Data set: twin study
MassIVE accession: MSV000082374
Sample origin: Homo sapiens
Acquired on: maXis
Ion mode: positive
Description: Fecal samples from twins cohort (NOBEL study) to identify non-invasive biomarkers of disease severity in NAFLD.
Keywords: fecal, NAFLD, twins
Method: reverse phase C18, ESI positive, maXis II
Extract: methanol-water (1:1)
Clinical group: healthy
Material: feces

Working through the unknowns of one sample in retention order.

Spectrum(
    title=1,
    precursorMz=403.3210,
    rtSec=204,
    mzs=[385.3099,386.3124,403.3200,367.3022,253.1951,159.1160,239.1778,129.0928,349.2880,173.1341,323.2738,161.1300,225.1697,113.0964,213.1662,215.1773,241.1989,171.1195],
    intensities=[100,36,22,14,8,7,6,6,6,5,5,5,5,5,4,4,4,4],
    annotation=["C26H41O2+","","C26H43O3+ (precursor)","","","C12H15+","","","C26H37+","","C24H35+","","","C7H13O+","","","",""]
)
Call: The ion is C26H43O3+. A better scan would help confirm this.

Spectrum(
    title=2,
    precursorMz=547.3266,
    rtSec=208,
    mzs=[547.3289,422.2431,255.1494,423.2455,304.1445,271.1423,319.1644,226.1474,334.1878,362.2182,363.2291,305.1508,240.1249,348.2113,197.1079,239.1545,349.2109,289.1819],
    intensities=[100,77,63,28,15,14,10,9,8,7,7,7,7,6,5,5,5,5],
    annotation=["C32H43N4O4+ (precursor)","C25H32N3O3+","C16H19N2O+","","C19H18N3O+","C16H19N2O2+","C17H23N2O4+","C15H18N2+•","","","","","","","C13H13N2+","C16H19N2+","C19H29N2O4+",""]
)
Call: Ion C32H43N4O4+, likely [M+H]+ of C32H42N4O4; structure open. A better scan would help confirm this.

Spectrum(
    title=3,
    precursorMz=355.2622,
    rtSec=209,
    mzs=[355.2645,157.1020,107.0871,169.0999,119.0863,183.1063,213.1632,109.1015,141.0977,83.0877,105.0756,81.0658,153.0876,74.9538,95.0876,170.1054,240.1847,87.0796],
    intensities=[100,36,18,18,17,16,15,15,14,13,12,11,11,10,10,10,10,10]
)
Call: Ion formula probably C24H35O2+.

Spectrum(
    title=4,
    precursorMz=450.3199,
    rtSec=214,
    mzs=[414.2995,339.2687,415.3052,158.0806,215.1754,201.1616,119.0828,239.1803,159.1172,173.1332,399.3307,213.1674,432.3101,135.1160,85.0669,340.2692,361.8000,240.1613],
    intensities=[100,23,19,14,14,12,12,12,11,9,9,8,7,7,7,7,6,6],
    annotation=["C26H40NO3+","C24H35O+","","C7H12NO3+","","","","C18H23+","C12H15+","C13H17+","","","C26H42NO4+","C10H15+","","","",""]
)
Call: Tentatively glycodeoxycholic acid, CC(CCC(=O)NCC(=O)O)C1CCC2C3CCC4CC(O)CCC4(C)C3CC(O)C12C (C26H43NO5, [M+H]+).
Chance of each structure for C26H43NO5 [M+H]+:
- 56% glycodeoxycholic acid, CC(CCC(=O)NCC(=O)O)C1CCC2C3CCC4CC(O)CCC4(C)C3CC(O)C12C
- 44% something else

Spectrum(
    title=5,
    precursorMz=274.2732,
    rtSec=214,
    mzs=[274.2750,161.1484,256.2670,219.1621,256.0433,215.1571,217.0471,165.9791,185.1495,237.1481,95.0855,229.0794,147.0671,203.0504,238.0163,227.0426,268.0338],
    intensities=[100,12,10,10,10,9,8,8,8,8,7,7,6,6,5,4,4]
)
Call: Ion formula probably C16H36NO2+. A better scan would help confirm this.

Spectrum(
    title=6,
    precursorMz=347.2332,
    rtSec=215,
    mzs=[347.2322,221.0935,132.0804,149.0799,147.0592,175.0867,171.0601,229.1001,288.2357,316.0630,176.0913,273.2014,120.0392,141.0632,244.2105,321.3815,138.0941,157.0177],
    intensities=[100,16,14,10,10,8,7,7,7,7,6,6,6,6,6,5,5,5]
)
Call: The ion is C20H31N2O3+. A better scan would help confirm this.

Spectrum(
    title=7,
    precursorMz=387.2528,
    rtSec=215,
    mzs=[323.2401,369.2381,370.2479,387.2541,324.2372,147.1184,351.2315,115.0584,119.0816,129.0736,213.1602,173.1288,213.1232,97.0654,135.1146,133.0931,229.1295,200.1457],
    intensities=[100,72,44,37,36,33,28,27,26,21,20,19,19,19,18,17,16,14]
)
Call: The ion is C24H35O4+. Much of the strong signal is not assigned to this ion.

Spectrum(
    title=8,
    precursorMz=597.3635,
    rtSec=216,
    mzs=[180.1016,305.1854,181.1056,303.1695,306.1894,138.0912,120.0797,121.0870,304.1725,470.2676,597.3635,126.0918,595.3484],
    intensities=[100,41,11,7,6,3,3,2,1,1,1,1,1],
    annotation=["C10H14NO2+","C17H25N2O3+","","C17H23N2O3+","","","","","","","C33H49N4O6+ (precursor)","",""]
)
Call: [M+H]+ of C33H48N4O6, probably Stercobilinogen, CCC1C(=O)NC(Cc2[nH]c(Cc3[nH]c(CC4NC(=O)C(C)C4CC)c(C)c3CCC(=O)O)c(CCC(=O)O)c2C)C1C.
Chance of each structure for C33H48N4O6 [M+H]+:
- 72% Stercobilinogen, CCC1C(=O)NC(Cc2[nH]c(Cc3[nH]c(CC4NC(=O)C(C)C4CC)c(C)c3CCC(=O)O)c(CCC(=O)O)c2C)C1C
- 28% something else

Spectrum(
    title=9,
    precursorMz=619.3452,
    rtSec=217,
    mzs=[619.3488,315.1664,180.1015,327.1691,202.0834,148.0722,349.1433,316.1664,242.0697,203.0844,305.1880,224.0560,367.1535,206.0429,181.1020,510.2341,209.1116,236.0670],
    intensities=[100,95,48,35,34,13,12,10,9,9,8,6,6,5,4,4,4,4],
    annotation=["C33H48N4NaO6+ (precursor)","","C10H14NO2+","","C10H13NNaO2+","","C22H21O4+","","","","","C10H10NO5+","C22H23O5+","","","","",""]
)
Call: Tentatively Stercobilinogen, CCC1C(=O)NC(Cc2[nH]c(Cc3[nH]c(CC4NC(=O)C(C)C4CC)c(C)c3CCC(=O)O)c(CCC(=O)O)c2C)C1C (C33H48N4O6, [M+Na]+).
Chance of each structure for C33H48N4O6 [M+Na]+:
- 70% Stercobilinogen, CCC1C(=O)NC(Cc2[nH]c(Cc3[nH]c(CC4NC(=O)C(C)C4CC)c(C)c3CCC(=O)O)c(CCC(=O)O)c2C)C1C
- 30% something else

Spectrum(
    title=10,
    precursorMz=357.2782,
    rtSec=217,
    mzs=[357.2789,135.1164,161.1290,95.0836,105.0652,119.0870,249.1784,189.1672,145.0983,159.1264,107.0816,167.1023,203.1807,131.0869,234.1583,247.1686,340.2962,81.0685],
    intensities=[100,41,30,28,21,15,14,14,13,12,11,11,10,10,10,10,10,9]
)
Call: By mass alone: 135.1164 C10H15+, 105.0652 C3H9N2O2+. No confident formula. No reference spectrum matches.

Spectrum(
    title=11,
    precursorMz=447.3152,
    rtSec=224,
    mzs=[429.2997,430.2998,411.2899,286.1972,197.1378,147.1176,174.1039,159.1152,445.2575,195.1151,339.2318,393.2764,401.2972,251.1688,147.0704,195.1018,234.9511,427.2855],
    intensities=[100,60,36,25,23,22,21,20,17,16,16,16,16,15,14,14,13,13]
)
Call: No confident formula. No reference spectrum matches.

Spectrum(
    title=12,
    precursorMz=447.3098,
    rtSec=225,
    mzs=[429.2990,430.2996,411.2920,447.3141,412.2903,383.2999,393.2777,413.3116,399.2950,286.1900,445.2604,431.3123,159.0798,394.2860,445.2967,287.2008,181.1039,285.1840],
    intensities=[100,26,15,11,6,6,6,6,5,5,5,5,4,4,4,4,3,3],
    annotation=["C27H41O4+","","","C27H43O5+ (precursor)","","","C27H37O2+","","","","","","C11H11O+","","","","",""]
)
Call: Ion C27H43O5+, likely [M+H]+ of C27H42O5; structure open. Class: Steroids and steroid derivatives.
Chance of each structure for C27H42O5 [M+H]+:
- 22% CC1CCC2(OC1)OC1CC3C4CCC5CC(O)CCC5(C)C4C(=O)C(O)C3(C)C1C2C
- 10% CC(CCC(=O)O)C1CCC2(C)C3C(=O)CC4C(C)(C)C(O)CCC4(C)C3C(=O)CC12C
- 5% Leontogenin, CC1CCC2(OC1)OC1CC3C4C(CCC3(C)C1C2C)C1(C)CCC(O)CC1(O)C4C=O
- 63% something else

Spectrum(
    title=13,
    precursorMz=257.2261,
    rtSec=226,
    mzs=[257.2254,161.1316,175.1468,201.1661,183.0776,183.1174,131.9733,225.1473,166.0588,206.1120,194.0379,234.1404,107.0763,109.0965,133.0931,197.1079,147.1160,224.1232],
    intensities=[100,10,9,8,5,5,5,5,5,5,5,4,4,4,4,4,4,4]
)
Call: Ion formula probably C19H29+.

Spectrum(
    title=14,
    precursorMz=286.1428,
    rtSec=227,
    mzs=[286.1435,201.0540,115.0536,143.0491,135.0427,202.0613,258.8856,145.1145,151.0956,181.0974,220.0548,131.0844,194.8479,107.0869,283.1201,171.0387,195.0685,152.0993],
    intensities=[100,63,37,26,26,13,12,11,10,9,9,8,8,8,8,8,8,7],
    annotation=["C17H20NO3+ (precursor)","C12H9O3+","C9H7+","C10H7O+","","C12H10O3+•","","","","","","C10H11+","","","","","C13H9NO+•",""]
)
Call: Tentatively Piperine, O=C(C=CC=Cc1ccc2c(c1)OCO2)N1CCCCC1 (C17H19NO3, [M+H]+). Class: Benzodioxoles.
Chance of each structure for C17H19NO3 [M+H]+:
- 56% Piperine, O=C(C=CC=Cc1ccc2c(c1)OCO2)N1CCCCC1
- 4% CC1CCCN1C(=O)C=CC=Cc1ccc2c(c1)OCO2
- 4% 5-(1,3-benzodioxol-5-yl)-N-cyclopentylpenta-2,4-dienamide, O=C(C=CC=Cc1ccc2c(c1)OCO2)NC1CCCC1
- 36% something else

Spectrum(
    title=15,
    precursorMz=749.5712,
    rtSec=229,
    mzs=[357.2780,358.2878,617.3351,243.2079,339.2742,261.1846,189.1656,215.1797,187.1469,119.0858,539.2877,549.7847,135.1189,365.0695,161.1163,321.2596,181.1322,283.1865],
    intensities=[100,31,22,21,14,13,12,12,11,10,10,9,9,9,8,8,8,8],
    annotation=["C24H37O2+","C24H38O2+•","","","","C17H25O2+","","C16H23+","C14H19+","C9H11+","","","","","C8H17O3+","","",""]
)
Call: Ion formula probably C48H77O6+.

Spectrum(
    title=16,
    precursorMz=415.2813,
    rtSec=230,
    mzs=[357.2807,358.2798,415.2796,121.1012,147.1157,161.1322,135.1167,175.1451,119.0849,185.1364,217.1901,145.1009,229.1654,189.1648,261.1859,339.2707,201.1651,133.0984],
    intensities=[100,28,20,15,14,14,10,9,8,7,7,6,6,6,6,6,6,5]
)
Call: The ion is C24H40NaO4+. A better scan would help confirm this.

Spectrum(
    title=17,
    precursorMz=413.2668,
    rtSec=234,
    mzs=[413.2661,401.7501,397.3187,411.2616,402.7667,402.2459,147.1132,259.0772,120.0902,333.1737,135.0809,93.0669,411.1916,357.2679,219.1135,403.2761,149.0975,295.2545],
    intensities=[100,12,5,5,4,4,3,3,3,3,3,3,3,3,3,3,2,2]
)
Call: Ion formula probably C24H38NaO4+. A better scan would help confirm this.

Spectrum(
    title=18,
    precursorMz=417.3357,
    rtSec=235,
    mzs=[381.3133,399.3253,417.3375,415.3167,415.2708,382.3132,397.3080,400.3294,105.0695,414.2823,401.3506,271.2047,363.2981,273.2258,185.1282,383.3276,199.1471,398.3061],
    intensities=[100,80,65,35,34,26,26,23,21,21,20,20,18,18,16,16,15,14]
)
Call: The ion is C27H45O3+.

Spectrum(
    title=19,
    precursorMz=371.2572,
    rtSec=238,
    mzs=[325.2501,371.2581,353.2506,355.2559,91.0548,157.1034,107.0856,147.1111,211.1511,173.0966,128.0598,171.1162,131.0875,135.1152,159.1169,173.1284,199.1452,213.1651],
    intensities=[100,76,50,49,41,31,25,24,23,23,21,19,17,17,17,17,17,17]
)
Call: The ion is C24H35O3+.

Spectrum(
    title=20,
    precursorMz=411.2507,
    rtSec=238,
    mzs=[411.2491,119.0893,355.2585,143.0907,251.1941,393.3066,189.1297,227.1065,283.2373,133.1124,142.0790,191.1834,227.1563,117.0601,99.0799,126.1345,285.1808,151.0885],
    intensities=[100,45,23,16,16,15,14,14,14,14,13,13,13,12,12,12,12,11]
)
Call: Ion formula probably C24H36NaO4+. Much of the strong signal is not assigned to this ion.

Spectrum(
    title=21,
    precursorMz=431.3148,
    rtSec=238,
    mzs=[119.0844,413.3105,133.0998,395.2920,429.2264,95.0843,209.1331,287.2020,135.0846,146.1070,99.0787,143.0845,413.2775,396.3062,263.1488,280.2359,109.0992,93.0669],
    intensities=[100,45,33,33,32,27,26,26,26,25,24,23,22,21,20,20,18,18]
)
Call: The ion is C27H43O4+. A better scan would help confirm this. Much of the strong signal is not assigned to this ion.

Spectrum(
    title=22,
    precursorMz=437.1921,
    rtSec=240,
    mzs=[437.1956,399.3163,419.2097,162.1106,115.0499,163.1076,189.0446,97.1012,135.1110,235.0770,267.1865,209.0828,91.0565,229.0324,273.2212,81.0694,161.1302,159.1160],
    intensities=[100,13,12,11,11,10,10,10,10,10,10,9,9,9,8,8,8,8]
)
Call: Ion formula probably C24H30NaO6+. A better scan would help confirm this.

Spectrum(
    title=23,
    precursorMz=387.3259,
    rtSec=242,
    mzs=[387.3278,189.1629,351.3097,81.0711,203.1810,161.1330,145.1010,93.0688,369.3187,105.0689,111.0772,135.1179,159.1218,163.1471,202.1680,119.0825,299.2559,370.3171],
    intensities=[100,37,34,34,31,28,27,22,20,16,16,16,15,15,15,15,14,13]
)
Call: Ion formula probably C26H43O2+.

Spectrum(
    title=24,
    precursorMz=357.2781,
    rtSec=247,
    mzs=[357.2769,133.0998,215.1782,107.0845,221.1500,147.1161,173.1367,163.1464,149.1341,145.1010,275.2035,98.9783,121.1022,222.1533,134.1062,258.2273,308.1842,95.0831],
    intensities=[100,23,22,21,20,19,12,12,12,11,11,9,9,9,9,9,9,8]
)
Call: The ion is C24H37O2+.

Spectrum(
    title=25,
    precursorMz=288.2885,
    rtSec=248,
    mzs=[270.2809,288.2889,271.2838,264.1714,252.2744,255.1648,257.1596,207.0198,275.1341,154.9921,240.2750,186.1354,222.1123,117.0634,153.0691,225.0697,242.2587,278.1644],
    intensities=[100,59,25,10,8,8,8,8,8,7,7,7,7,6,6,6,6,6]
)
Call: Ion formula probably C17H38NO2+.
